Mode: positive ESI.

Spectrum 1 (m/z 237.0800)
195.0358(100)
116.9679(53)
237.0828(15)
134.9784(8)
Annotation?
Probably not a sample metabolite as such: calcium adduct ion, CaC8H21O3S+. RT 42.7 min.

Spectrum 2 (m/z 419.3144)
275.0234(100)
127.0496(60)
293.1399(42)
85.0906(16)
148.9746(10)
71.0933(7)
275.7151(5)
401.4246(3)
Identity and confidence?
Ion formula probably C26H43O4+. This scan alone may not settle the call. Some main peaks are unassigned, so the spectrum may be mixed. RT 42.0 min.

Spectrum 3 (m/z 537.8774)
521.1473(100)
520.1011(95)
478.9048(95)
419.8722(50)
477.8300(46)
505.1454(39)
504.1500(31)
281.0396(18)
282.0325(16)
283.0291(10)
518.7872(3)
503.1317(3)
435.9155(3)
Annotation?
Likely inorganic or metal-containing ion. This scan alone may not settle the call. RT 42.5 min.

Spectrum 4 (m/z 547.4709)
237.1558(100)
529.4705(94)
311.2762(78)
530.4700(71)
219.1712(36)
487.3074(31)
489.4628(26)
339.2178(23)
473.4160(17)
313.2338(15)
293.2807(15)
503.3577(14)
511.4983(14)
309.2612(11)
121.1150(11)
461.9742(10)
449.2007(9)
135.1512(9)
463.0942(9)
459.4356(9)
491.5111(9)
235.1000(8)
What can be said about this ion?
Ion formula C35H63O4+; adduct and structure open. This scan alone may not settle the call. Some main peaks are unassigned, so the spectrum may be mixed. RT 42.1 min.

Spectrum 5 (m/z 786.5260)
184.0733(100) C5H15NO4P+
601.6893(26)
768.7563(16)
769.5251(11) C42H76NO9P+•
701.2900(9)
645.6777(7)
594.5775(7)
767.9441(7)
750.5518(6)
726.8948(6)
708.7119(6)
751.3184(6)
727.7089(6)
765.1395(5)
521.3293(5)
579.5645(5)
504.5070(5)
688.5708(4)
728.6901(4)
709.7684(4)
520.5295(4)
668.6573(3)
Annotation?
Ion formula probably C42H77NO10P+. Likely class: Glycerophospholipids. RT 40.9 min.

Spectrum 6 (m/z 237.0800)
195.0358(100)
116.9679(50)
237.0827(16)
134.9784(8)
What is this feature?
Probably not a sample metabolite as such: calcium adduct ion, CaC8H21O3S+. RT 41.6 min.

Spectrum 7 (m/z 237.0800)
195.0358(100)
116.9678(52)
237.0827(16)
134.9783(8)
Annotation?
Probably not a sample metabolite as such: calcium adduct ion, CaC8H21O3S+. RT 40.5 min.

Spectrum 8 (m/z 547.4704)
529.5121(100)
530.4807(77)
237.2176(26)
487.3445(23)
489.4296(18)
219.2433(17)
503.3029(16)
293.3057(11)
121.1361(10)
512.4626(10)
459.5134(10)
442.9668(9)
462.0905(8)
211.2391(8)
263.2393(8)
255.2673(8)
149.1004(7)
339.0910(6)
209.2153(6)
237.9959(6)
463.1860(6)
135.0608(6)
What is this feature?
Ion formula probably C35H63O4+. This scan alone may not settle the call. Some main peaks are unassigned, so the spectrum may be mixed. RT 40.8 min.

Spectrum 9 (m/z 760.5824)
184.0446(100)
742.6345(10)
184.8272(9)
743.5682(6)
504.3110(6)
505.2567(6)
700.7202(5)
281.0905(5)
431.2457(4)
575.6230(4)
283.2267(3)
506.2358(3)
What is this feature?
Ion formula C42H83NO8P+; adduct and structure open. RT 42.1 min.

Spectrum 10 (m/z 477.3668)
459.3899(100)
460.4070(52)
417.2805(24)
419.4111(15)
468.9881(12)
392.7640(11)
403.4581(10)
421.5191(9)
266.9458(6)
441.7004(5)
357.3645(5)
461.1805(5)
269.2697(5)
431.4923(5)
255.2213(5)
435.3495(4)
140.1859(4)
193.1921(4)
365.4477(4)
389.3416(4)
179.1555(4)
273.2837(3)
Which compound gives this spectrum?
Ion formula probably C28H49N2O4+. This scan alone may not settle the call. Some main peaks are unassigned, so the spectrum may be mixed. RT 42.9 min.

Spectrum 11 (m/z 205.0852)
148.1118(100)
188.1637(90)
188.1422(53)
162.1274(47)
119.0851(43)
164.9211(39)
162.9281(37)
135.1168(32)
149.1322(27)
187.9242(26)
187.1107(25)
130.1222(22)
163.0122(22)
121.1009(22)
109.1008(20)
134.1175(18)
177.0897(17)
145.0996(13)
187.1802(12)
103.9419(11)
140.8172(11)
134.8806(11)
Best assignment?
Ion formula probably C12H13O3+. This spectrum alone may not be enough to confirm it. RT 42.6 min.

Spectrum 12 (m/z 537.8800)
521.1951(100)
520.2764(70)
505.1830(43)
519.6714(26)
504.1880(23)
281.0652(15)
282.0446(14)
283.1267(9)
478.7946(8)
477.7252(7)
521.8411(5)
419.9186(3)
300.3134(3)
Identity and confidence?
Likely inorganic or metal-containing ion. This scan alone may not settle the call. RT 40.5 min.

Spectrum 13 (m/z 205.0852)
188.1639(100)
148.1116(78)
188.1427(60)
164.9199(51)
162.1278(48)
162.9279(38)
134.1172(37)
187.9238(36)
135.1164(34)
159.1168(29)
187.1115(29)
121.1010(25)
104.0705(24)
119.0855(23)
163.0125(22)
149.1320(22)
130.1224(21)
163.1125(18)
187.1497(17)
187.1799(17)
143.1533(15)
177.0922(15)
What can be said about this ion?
Ion formula probably C12H13O3+. This spectrum alone may not be enough to confirm it. RT 40.4 min.

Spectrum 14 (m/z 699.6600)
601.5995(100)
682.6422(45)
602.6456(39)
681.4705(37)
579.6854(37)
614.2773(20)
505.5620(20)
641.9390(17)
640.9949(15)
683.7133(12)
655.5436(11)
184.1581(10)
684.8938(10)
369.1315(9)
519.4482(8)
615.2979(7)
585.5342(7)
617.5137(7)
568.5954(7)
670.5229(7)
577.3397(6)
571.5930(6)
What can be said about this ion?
Likely inorganic or metal-containing ion. RT 40.1 min.

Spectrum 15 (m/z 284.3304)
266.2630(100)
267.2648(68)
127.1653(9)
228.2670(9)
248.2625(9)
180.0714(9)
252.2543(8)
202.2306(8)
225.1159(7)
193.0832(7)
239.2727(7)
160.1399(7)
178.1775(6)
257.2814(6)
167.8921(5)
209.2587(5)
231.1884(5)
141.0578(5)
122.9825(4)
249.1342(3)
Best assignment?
Ion formula probably C19H42N+. Some main peaks are unassigned, so the spectrum may be mixed. RT 41.7 min.

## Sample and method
Source: Homo sapiens
MS platform: LTQ Orbitrap Velos
Study design: Primary human airway epithelial cells were infected with icMERS-CoV or mock-infected and collected over a time course (0 to 48 h) for lipidomics. The design allows comparison of infected versus mock cells at matched time points.
Run details: time: 48 h; treatment: mock infection; method: lipidomics, positive mode, LTQ Orbitrap Velos, HSS T3 column; extract: MPLEx chloroform/methanol, organic phase; material: primary human airway epithelial cells
Study: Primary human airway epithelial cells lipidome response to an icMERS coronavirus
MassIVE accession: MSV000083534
